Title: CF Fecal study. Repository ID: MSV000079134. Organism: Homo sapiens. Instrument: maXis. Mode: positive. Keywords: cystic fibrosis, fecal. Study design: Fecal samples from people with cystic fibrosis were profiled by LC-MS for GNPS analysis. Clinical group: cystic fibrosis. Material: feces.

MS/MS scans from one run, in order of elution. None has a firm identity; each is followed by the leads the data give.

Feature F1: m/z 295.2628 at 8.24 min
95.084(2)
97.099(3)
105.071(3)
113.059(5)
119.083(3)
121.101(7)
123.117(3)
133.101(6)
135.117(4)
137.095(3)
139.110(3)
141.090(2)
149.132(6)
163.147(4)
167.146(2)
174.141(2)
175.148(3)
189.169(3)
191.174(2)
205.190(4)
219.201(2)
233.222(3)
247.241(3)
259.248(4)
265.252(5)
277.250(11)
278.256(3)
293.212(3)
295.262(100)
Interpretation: Composition C19H35O2+; not identified further. Estimated probability 0.99.
Peaks: 95.084: C7H11+ | 105.071: C8H9+ | 113.059: C6H9O2+ | 121.101: C9H13+ | 123.117: C9H15+ | 133.101: C10H13+ | 135.117: C10H15+ | 137.095: C9H13O+ | 141.090: C8H13O2+ | 149.132: C11H17+ | 163.147: C12H19+ | 247.241: C18H31+ | 265.252: C18H33O+ | 295.262: C19H35O2+ precursor

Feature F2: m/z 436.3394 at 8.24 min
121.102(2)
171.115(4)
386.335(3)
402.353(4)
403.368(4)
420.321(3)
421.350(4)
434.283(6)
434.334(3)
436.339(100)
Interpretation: Composition C24H47NNaO4+; not identified further. Another ion of the same compound would help confirm this.

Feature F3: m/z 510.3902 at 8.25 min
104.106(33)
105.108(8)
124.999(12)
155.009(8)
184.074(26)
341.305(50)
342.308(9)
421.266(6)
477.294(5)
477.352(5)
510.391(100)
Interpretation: Ion C26H57NO6P+, likely [M+H]+ of C26H56NO6P; structure open. Likely class: Glycerophospholipids. A better scan would help confirm this. Estimated probability 0.86.
Peaks: 124.999: C2H6O4P+ | 155.009: C3H8O5P+ | 184.074: C5H15NO4P+ | 341.305: C21H41O3+ | 510.391: C26H57NO6P+ precursor
